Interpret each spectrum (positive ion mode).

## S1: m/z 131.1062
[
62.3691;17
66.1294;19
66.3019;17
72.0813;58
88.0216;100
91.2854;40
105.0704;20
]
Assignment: The ion is C7H15O2+. Much of the strong signal is not assigned to this ion. tR 19.8 min. Energy setting: 35.

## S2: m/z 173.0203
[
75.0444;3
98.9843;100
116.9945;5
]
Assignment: Tentatively Glycerol 3-phosphate, O=P(O)(O)OCC(O)CO (C3H9O6P, [M+H]+). tR 8.2 min. Energy setting: 35.
Ranked candidates for C3H9O6P [M+H]+: Glycerol 3-phosphate, O=P(O)(O)OCC(O)CO, p=0.52; Glycerol 2-phosphate, O=P(O)(O)OC(CO)CO, p=0.13; not listed, p=0.35
Assigned peaks: 98.9843: H4O4P+ (loss of C3H6O2); 116.9945: H6O5P+ (loss of C3H4O)

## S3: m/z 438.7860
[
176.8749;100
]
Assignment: Likely inorganic or metal-containing ion. tR 19.6 min. Energy setting: 35.

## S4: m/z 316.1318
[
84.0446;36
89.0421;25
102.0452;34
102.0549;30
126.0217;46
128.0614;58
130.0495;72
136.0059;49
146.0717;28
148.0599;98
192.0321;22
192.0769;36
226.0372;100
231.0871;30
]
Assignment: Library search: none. No formula scored well. By mass alone: 130.0495 C5H8NO3+, 102.0549 C4H8NO2+, 84.0446 C4H6NO+. tR 9.3 min. Energy setting: 35.

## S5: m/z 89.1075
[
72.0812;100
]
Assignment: [M+H]+ of C4H12N2, probably Putrescine, NCCCCN. Likely class: Organonitrogen compounds. tR 13.2 min. Energy setting: 35.
Ranked candidates for C4H12N2 [M+H]+: Putrescine, NCCCCN, p=0.90; not listed, p=0.10
Assigned peaks: 72.0812: C4H10N+ (loss of NH3)

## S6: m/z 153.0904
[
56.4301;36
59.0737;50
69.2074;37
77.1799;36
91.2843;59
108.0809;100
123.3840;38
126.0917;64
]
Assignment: Ion formula probably C9H13O2+. Much of the strong signal is not assigned to this ion. tR 2.2 min. Energy setting: 35.

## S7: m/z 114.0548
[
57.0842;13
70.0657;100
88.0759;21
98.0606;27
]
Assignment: The ion is C5H8NO2+. A better scan would help confirm this. The spectrum may be mixed. tR 3.6 min. Energy setting: 35.
Assigned peaks: 70.0657: C4H8N+ (loss of CO2)

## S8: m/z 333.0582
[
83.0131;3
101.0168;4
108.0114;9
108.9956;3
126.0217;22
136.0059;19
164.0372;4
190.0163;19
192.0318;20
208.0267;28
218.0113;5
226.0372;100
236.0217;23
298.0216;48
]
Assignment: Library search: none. Candidate ion formulas, none certain: C10H14N4O7P+, score 0.86; C8H17N2O10S+, score 0.14. If right, neutral C10H13N4O7P, [M+H]+. Assuming C10H14N4O7P+: main product ions: 298.0216 C10H9N3O6P+, 236.0217 C9H7N3O3P+, 226.0372 C8H9N3O3P+. Neutral losses: H2O + NH3 to 298.0216. tR 9.4 min. Energy setting: 35.

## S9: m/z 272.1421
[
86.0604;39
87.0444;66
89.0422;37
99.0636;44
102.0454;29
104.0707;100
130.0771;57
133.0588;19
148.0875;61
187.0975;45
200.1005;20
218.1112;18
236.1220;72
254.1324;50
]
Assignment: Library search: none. No formula scored well. Neutral losses: H2O to 254.1324, 2 H2O to 236.1220, 3 H2O to 218.1112. By mass alone: 104.0707 C4H10NO2+, 87.0444 C4H7O2+, 86.0604 C4H8NO+. tR 6.9 min. Energy setting: 35.

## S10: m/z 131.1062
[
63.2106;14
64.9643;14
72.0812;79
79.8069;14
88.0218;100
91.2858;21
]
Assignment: Ion C7H15O2+, likely [M+H]+ of C7H14O2; structure open. Much of the strong signal is not assigned to this ion. tR 19.2 min. Energy setting: 35.

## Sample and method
Organism or sample type: Mus musculus
Mass spectrometer: Thermo Q Exactive Orbitrap
Study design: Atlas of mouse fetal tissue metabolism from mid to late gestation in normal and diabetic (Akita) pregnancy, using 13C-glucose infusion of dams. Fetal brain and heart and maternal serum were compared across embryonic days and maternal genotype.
Genotype: Akita diabetic dam
Health: diabetic pregnancy (hyperglycemic)
Material: fetal brain
Treatment: 13C-glucose infusion of dam for 3 hours
Time: embryonic day 15
Project: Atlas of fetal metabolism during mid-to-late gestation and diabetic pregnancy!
